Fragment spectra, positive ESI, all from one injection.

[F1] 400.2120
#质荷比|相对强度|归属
83.051|2|
88.078|9|
88.114|100|
105.070|2|
119.086|4|C9H11+
120.087|1|
133.063|45|C9H9O+
157.101|1|
159.115|6|
169.104|2|
187.111|11|C13H15O+
199.073|3|
209.107|1|
231.103|2|
233.116|48|C14H17O3+
249.111|6|C14H17O4+
271.151|2|
299.161|4|
300.168|4|
333.239|2|
337.181|11|C22H25O3+ loss of CH5NO2
339.972|1|
355.230|3|
365.252|1|
365.306|3|
382.321|1|
383.185|17|C23H27O5+ loss of NH3
383.284|3|
383.310|1|
Assignment: Likely formula C23H26O5 ([M+NH4]+, ion C23H30NO5+). A better scan would help confirm this. Eluted at 65 s.

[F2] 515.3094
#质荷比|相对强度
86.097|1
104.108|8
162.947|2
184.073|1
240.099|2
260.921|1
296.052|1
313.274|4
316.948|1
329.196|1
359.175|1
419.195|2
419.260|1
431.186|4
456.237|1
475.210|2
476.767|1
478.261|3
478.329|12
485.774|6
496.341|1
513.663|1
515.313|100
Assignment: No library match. Formula: undetermined. Fragments with one fitting formula: 104.108 C5H14NO+, 86.097 C5H12N+. Commonly read as 104.108 (choline), though other structures fit. Eluted at 92 s.

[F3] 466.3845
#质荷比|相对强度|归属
95.087|2|
107.086|1|
121.101|2|
131.087|2|
133.100|2|
137.133|2|
163.146|3|
187.147|2|
221.153|1|
236.156|5|
241.195|1|
247.246|2|
261.220|2|
261.255|2|
277.215|2|
279.229|9|
289.215|3|
297.227|2|
301.257|2|
305.243|3|
315.234|2|
317.248|2|
319.260|5|
332.135|3|
333.280|3|
361.267|2|
367.323|3|
371.327|2|
385.350|7|
389.342|14|C26H45O2+ loss of C2H7NO2
395.332|6|C28H43O+ loss of H9NO3
403.356|100|C27H47O2+ loss of CH5NO2
413.341|51|C28H45O2+ loss of 2 H2O + NH3
431.353|66|C28H47O3+ loss of H2O + NH3
449.362|50|C28H49O4+ loss of NH3
466.389|48|precursor
Assignment: A weak lead: FA 28:4;O2, C28H48O4, [M+NH4]+. Eluted at 115 s.

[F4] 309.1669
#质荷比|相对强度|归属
57.074|6|
59.061|4|
89.063|9|
104.110|4|
105.070|7|C8H9+
109.070|5|
131.080|9|
133.064|100|C9H9O+
133.097|7|
136.929|5|
141.099|9|
143.085|4|
151.073|5|
151.096|13|C6H15O4+
152.099|10|
158.104|4|
159.120|21|
169.101|6|C13H13+
184.076|17|
193.119|11|
201.095|15|
226.165|5|
231.102|89|C14H15O3+ loss of C3H10O2
231.209|14|
240.101|24|
248.963|5|
249.111|70|C14H17O4+ loss of C3H8O
253.141|3|
263.242|3|
280.147|5|
281.202|3|
291.160|5|C17H23O4+ loss of H2O
291.204|9|
291.222|8|
292.251|26|
292.273|21|
Assignment: Ion formula probably C17H25O5+. Eluted at 74 s.

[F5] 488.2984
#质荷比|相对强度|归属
74.097|8|
119.085|20|C9H11+
129.054|2|C6H9O3+
133.066|8|C9H9O+
135.081|9|C9H11O+
159.113|2|
175.146|2|
177.128|2|C12H17O+
187.110|3|C13H15O+
231.103|5|C14H15O3+
233.117|2|C14H17O3+
249.110|16|C14H17O4+
277.104|2|
281.136|6|C15H21O5+
281.250|4|
291.161|5|C17H23O4+
299.254|2|
309.171|4|C17H25O5+
319.147|4|
337.159|3|
337.173|2|
337.200|2|C19H29O5+
399.359|2|
415.212|44|C24H31O6+ loss of C4H11N
417.366|4|
425.235|2|
425.365|3|
429.254|3|
435.382|8|
453.345|2|
453.393|5|
471.216|4|
471.271|16|C28H39O6+ loss of NH3
471.319|2|
471.343|10|
488.302|100|precursor
Assignment: Ion formula probably C28H42NO6+. Eluted at 68 s.

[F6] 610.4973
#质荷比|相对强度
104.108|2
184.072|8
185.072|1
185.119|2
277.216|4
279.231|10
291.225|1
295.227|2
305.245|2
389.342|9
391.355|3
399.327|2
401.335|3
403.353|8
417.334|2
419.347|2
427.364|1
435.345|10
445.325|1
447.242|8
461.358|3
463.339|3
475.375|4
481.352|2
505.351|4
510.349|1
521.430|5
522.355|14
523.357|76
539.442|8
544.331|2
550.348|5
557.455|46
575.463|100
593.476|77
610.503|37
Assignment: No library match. Formula: undetermined. Mass differences fit NH3 to 593.476, H2O + NH3 to 575.463. Eluted at 104 s.

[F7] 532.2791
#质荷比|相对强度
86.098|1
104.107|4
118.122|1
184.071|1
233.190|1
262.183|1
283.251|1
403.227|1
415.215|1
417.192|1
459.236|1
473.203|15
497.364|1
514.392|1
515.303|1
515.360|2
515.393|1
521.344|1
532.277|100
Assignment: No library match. Formula: undetermined. Fragments with one fitting formula: 118.122 C6H16NO+, 104.107 C5H14NO+. Commonly read as 104.107 (choline), though other structures fit. Eluted at 70 s.

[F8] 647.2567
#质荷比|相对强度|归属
59.065|3|
143.154|2|
321.233|5|
335.123|100|C19H20NaO4+
335.202|2|
419.179|2|
437.192|2|
527.190|3|
587.190|1|
587.260|6|
587.285|4|
612.429|4|
Assignment: Ion formula probably C38H40NaO8+. Eluted at 66 s.

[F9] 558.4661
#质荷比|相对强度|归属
83.086|2|
97.101|2|
109.102|2|
111.117|2|
123.117|2|
125.132|1|
127.111|3|
133.099|2|
147.115|1|
149.131|2|
155.143|2|
161.130|2|
163.146|2|
165.127|2|
165.161|2|
179.142|2|
179.178|2|
189.161|6|
207.173|10|C14H23O+
225.182|8|
245.226|10|C18H29+
253.251|2|
261.204|4|
263.236|17|C18H31O+
281.246|100|C18H33O2+
299.257|27|C18H35O3+
317.268|63|C18H37O4+
345.274|2|
417.297|4|
469.405|2|
487.411|3|
505.422|18|C32H57O4+ loss of 2 H2O + NH3
523.432|45|C32H59O5+ loss of H2O + NH3
541.317|1|
541.445|40|C32H61O6+ loss of NH3
558.467|42|precursor
Assignment: Ion formula probably C32H64NO6+. Eluted at 111 s.

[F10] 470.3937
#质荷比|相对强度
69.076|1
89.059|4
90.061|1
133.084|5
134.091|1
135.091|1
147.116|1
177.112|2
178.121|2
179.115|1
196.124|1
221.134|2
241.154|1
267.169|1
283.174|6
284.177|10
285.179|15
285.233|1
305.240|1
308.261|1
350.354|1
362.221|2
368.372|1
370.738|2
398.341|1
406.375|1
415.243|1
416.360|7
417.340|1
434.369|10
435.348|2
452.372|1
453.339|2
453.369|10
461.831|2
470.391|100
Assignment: The ion is C24H54NO7+. The selected precursor is its M+2 isotope peak. Eluted at 102 s.

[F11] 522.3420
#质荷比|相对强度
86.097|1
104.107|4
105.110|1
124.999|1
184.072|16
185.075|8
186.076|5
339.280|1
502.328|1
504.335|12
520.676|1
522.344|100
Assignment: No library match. Formula: undetermined. Mass differences fit H2O to 504.335. Fragments with one fitting formula: 104.107 C5H14NO+. Commonly read as 104.107 (choline), though other structures fit. Eluted at 82 s.

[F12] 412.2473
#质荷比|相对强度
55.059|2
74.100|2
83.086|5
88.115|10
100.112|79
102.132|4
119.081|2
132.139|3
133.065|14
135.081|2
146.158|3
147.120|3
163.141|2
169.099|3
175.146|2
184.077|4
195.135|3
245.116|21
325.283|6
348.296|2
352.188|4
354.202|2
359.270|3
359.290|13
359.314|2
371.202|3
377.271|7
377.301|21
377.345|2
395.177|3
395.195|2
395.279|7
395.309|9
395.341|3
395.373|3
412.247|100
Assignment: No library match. Tentative formulas, best first: C25H34NO4+ (score 0.23, explains 40%). Fragments with one fitting formula: 100.112 C6H14N+, 83.086 C6H11+. Eluted at 65 s.

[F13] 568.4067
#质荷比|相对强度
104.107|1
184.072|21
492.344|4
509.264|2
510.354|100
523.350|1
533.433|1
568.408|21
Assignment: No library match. Tentative formulas, best first: C34H54N3O4+ (score 0.10, explains 87%). Eluted at 108 s.

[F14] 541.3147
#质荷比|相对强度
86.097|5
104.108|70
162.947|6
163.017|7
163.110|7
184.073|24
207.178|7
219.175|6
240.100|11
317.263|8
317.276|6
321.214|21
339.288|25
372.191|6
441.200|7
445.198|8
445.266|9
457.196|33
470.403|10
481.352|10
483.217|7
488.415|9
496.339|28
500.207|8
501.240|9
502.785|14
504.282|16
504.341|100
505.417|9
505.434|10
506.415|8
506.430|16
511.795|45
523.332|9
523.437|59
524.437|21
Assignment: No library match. Formula: undetermined. Fragments with one fitting formula: 104.108 C5H14NO+, 86.097 C5H12N+. Commonly read as 104.108 (choline), though other structures fit. Eluted at 103 s.

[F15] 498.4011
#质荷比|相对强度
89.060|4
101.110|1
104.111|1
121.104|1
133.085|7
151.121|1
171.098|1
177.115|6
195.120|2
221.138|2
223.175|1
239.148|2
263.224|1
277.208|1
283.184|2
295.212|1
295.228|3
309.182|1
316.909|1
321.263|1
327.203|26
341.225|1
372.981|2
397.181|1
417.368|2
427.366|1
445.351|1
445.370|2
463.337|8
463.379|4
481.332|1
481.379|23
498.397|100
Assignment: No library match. Formula: undetermined. Mass differences fit NH3 to 481.379. Fragments with one fitting formula: 89.060 C4H9O2+. Commonly read as 89.060 (polyethylene glycol unit), though other structures fit. Eluted at 74 s.

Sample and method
Run type: pooled QC
Project: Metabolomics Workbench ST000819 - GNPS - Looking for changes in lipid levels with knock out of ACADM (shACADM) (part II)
